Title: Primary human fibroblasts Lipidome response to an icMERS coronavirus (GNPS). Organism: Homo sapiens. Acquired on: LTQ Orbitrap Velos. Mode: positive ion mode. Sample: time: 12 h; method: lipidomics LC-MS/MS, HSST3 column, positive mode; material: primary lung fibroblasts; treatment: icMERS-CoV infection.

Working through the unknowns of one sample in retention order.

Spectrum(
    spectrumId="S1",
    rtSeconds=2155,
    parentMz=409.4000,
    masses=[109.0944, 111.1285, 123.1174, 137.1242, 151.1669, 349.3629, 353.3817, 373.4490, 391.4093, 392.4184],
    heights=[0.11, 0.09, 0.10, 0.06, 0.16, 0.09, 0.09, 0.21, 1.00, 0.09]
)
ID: Best ion formula, uncertain: C27H53O2+. A better scan would help confirm this. Some main peaks are unassigned, so the spectrum may be mixed.

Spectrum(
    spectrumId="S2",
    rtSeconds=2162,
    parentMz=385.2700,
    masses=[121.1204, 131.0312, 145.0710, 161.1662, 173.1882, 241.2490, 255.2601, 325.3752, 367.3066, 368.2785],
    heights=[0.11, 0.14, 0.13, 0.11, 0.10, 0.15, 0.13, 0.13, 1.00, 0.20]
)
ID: Composition C25H37O3+; not identified further. A better scan would help confirm this. Some main peaks are unassigned, so the spectrum may be mixed.

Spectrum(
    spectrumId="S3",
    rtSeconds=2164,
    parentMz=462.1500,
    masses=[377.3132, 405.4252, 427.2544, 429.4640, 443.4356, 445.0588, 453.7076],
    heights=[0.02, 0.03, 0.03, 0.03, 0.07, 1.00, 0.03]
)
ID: Best ion formula, uncertain: C22H30ClNNaO4S+. A better scan would help confirm this. Some main peaks are unassigned, so the spectrum may be mixed.

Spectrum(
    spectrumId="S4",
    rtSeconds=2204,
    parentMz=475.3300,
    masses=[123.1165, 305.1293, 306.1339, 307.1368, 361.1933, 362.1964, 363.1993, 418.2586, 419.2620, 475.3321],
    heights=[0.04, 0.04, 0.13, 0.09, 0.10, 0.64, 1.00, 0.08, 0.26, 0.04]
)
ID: Candidate ion formulas, none certain: C25H47O8+ (82% of fragment height).

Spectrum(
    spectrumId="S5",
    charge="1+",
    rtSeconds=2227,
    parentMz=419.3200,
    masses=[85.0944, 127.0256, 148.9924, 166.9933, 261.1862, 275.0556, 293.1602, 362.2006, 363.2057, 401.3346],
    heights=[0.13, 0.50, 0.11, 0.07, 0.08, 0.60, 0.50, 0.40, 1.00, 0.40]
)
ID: Best ion formula, uncertain: C26H43O4+. A better scan would help confirm this. Some main peaks are unassigned, so the spectrum may be mixed.

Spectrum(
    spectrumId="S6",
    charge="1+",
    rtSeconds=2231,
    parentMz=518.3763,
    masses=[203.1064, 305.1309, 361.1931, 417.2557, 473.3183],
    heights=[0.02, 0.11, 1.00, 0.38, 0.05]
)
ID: Candidate ion formulas, none certain: C31H53NO3P+ (100% of fragment height).

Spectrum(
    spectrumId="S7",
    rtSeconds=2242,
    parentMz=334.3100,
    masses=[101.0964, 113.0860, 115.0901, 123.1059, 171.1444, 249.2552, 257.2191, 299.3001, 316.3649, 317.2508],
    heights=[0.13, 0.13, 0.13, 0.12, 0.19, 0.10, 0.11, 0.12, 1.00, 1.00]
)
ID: Best ion formula, uncertain: C22H40NO+. A better scan would help confirm this. Some main peaks are unassigned, so the spectrum may be mixed.

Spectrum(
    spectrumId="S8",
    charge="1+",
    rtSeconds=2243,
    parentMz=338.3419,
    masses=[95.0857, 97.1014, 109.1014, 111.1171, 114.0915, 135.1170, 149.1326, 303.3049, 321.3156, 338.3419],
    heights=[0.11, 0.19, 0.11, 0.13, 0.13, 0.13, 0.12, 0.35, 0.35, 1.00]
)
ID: A weak lead: FA 22:1 amide, C22H43NO, [M+H]+.
Peak formulas, by exact mass: 95.0857 C7H11+ | 97.1014 C7H13+ | 109.1014 C8H13+ | 111.1171 C8H15+ | 114.0915 C6H12NO+ | 135.1170 C10H15+ | 149.1326 C11H17+ | 303.3049 C22H39+ (H2O + NH3 lost) | 321.3156 C22H41O+ (NH3 lost) | 338.3419 C22H44NO+ precursor

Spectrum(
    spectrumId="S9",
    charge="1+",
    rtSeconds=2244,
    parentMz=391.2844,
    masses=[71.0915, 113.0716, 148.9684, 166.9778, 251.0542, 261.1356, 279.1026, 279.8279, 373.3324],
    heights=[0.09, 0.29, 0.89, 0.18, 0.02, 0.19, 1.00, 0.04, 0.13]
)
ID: Best ion formula, uncertain: C24H39O4+. A better scan would help confirm this. Some main peaks are unassigned, so the spectrum may be mixed.

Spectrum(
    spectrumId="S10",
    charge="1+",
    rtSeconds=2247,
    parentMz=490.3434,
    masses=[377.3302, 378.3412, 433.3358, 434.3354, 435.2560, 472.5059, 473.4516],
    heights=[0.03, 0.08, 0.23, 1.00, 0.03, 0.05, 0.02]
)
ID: Best ion formula, uncertain: C29H49NO3P+. This ion alone may not settle the call.

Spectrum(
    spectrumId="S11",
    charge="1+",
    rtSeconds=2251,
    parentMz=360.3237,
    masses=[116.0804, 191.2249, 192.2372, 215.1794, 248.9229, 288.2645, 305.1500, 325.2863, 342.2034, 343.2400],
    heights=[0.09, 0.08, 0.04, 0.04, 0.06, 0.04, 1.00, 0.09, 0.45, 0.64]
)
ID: Best ion formula, uncertain: C22H43NNaO+. This ion alone may not settle the call.

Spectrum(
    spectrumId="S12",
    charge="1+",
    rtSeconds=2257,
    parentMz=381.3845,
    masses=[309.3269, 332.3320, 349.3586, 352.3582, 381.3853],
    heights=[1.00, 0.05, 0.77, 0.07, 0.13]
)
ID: Mass differences fit CH4O to 349.3586. Candidate ion formulas, none certain: C24H49N2O+ (100% of fragment height). Top candidate: [M+H]+ of C24H48N2O. Assuming C24H49N2O+: fragment formulas: 352.3582 C23H46NO+, 349.3586 C23H45N2+, 332.3320 C23H42N+, 309.3269 C20H41N2+.

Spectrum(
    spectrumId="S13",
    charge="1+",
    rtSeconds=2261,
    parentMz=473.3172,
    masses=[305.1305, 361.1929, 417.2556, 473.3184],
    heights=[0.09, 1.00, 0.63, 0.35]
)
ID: Likely formula C29H45O3P ([M+H]+, ion C29H46O3P+). Likely class: Benzene and substituted derivatives.
Chance of each structure for C29H45O3P [M+H]+: CC(C)(C)c1ccc(OP(C)(=O)Oc2ccc(C(C)(C)C)cc2C(C)(C)C)c(C(C)(C)C)c1, p=0.30 | bis(2,4-ditert-butylphenyl) methyl phosphite, COP(Oc1ccc(C(C)(C)C)cc1C(C)(C)C)Oc1ccc(C(C)(C)C)cc1C(C)(C)C, p=0.11 | Cc1cc(C(C)(C)C)c(OP(O)Oc2ccc(C(C)(C)C)cc2C(C)(C)C)c(C(C)(C)C)c1, p=0.04 | Cc1cc(C(C)(C)C)cc(C(C)(C)C)c1OP(O)Oc1ccc(C(C)(C)C)cc1C(C)(C)C, p=0.03 | something else, p=0.52
Peak formulas, by exact mass: 305.1305 C17H22O3P+ | 361.1929 C21H30O3P+ | 417.2556 C25H38O3P+ (C4H8 lost) | 473.3184 C29H46O3P+ precursor

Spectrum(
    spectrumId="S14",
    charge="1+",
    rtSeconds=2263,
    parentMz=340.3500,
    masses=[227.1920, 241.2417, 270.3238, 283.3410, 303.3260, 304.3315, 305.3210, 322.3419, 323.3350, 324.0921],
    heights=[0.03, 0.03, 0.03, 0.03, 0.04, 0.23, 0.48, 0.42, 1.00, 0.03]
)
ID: Mass differences fit H2O to 322.3419, 2 H2O to 304.3315.

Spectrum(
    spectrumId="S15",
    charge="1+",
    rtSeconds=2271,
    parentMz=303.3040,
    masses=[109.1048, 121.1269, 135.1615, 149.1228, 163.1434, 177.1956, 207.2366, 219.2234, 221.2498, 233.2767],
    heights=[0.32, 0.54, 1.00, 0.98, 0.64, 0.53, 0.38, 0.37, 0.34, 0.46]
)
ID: Best ion formula, uncertain: C22H39+. A better scan would help confirm this. Some main peaks are unassigned, so the spectrum may be mixed.

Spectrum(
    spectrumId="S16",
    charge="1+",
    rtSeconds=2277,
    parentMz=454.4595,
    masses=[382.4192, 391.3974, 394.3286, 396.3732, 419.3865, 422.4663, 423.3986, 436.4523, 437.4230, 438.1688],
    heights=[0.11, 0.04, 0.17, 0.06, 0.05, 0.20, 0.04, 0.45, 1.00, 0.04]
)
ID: Best ion formula, uncertain: C29H60NO2+. A better scan would help confirm this.

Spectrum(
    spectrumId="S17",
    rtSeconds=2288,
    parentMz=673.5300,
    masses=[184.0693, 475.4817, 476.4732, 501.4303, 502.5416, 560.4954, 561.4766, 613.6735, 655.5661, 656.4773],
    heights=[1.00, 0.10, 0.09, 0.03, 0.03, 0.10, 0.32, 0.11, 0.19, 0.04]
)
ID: Best ion formula, uncertain: C37H74N2O6P+.

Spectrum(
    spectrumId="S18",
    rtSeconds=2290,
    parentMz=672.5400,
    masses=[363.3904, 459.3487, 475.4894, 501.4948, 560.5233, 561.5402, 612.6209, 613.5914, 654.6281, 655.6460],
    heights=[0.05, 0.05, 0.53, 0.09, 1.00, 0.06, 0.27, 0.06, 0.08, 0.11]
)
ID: Reads as inorganic or metal-containing ion. A better scan would help confirm this.

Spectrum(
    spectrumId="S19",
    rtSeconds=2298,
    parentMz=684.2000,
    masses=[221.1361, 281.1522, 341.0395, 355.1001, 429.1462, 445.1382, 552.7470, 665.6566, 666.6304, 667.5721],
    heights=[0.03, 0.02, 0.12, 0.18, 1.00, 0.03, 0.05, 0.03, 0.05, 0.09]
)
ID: Reads as siloxane background ion. A better scan would help confirm this.

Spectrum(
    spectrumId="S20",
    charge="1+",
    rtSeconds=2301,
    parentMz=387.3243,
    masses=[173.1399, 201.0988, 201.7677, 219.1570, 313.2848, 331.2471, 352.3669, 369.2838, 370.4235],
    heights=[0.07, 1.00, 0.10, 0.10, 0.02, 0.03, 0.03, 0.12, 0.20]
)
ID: Composition C24H44NaO2+; not identified further. This ion alone may not settle the call. Some main peaks are unassigned, so the spectrum may be mixed.

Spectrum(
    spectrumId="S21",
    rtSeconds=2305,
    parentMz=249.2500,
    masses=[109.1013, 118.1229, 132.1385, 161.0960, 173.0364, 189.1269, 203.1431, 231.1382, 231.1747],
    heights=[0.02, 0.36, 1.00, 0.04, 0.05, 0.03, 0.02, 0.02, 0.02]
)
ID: No annotation.

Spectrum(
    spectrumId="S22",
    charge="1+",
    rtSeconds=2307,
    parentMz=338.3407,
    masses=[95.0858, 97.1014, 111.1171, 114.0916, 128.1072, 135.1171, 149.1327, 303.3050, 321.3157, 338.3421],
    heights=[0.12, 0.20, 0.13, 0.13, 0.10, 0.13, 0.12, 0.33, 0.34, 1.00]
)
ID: A weak lead: FA 22:1 amide, C22H43NO, [M+H]+.
Peak formulas, by exact mass: 95.0858 C7H11+ | 97.1014 C7H13+ | 111.1171 C8H15+ | 114.0916 C6H12NO+ | 128.1072 C7H14NO+ | 135.1171 C10H15+ | 149.1327 C11H17+ | 303.3050 C22H39+ (H2O + NH3 lost) | 321.3157 C22H41O+ (NH3 lost) | 338.3421 C22H44NO+ precursor

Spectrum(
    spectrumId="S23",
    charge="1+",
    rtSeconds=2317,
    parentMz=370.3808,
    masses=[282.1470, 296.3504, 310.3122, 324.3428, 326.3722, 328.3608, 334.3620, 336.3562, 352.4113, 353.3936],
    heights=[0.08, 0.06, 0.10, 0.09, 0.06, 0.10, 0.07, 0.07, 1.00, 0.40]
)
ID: Best ion formula, uncertain: C22H48N3O+. A better scan would help confirm this. Some main peaks are unassigned, so the spectrum may be mixed.

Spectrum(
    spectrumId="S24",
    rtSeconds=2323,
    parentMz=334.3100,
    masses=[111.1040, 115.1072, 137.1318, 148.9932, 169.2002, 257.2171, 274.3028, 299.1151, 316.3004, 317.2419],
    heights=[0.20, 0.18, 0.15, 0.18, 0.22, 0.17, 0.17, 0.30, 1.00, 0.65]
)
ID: Best ion formula, uncertain: C22H40NO+.

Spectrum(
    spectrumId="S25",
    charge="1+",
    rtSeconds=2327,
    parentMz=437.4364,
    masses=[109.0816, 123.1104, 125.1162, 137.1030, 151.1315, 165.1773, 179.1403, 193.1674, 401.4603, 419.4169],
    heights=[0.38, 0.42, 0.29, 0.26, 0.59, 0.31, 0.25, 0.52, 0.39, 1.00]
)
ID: Best ion formula, uncertain: C29H57O2+. A better scan would help confirm this. Some main peaks are unassigned, so the spectrum may be mixed.

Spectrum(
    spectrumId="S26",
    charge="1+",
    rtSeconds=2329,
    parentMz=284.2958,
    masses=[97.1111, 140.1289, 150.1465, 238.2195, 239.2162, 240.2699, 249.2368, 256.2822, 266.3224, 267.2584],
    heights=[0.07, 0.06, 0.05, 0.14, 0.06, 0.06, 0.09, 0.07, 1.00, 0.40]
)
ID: Best ion formula, uncertain: C18H38NO+. A better scan would help confirm this. Some main peaks are unassigned, so the spectrum may be mixed.

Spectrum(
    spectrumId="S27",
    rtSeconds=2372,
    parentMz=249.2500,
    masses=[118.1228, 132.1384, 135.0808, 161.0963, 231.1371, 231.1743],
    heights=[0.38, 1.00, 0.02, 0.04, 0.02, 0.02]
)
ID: Unknown.

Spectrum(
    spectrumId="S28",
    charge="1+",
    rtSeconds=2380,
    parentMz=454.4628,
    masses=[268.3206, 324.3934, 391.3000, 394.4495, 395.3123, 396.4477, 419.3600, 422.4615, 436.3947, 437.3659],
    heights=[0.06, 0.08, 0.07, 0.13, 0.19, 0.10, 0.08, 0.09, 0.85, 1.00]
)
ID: Best ion formula, uncertain: C29H60NO2+. A better scan would help confirm this. Some main peaks are unassigned, so the spectrum may be mixed.

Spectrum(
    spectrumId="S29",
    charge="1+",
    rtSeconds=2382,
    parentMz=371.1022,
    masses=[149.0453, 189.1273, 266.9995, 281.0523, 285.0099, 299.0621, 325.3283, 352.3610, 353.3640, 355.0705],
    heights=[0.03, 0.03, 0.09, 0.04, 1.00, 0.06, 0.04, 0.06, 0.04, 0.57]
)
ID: Reads as siloxane background ion. A better scan would help confirm this.

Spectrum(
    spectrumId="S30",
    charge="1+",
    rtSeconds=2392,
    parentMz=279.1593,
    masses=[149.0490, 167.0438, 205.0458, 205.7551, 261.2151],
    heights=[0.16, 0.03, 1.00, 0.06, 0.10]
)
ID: Composition C16H23O4+; not identified further. A better scan would help confirm this. Some main peaks are unassigned, so the spectrum may be mixed.

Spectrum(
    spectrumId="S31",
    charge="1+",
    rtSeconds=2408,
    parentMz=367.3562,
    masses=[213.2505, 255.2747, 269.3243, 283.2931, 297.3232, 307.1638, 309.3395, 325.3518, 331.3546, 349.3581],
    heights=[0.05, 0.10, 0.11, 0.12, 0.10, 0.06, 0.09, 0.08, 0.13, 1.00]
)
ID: Composition C24H47O2+; not identified further. A better scan would help confirm this. Some main peaks are unassigned, so the spectrum may be mixed.

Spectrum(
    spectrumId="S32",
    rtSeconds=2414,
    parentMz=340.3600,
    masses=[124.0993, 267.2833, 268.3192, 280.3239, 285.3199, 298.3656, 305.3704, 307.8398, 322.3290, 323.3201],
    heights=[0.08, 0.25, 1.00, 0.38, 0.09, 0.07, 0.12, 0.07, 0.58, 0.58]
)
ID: Best ion formula, uncertain: C22H46NO+. A better scan would help confirm this.

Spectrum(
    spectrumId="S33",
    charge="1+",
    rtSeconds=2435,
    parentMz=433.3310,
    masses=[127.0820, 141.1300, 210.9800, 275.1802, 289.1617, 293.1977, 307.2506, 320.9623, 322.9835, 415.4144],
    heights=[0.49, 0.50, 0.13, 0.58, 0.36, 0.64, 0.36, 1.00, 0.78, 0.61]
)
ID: Best ion formula, uncertain: C27H45O4+. A better scan would help confirm this. Some main peaks are unassigned, so the spectrum may be mixed.

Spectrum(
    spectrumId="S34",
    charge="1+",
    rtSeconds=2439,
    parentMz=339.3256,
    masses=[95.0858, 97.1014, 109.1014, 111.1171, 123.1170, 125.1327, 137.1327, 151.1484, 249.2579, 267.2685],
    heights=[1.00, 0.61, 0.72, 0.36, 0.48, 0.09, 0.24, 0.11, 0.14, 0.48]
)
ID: Best ion formula, uncertain: C22H43O2+. A better scan would help confirm this.
Peak formulas, by exact mass: 95.0858 C7H11+ | 97.1014 C7H13+ | 109.1014 C8H13+ | 111.1171 C8H15+ | 123.1170 C9H15+ | 125.1327 C9H17+ | 137.1327 C10H17+ | 151.1484 C11H19+ | 249.2579 C18H33+ (C4H10O2 lost) | 267.2685 C18H35O+ (C4H8O lost)
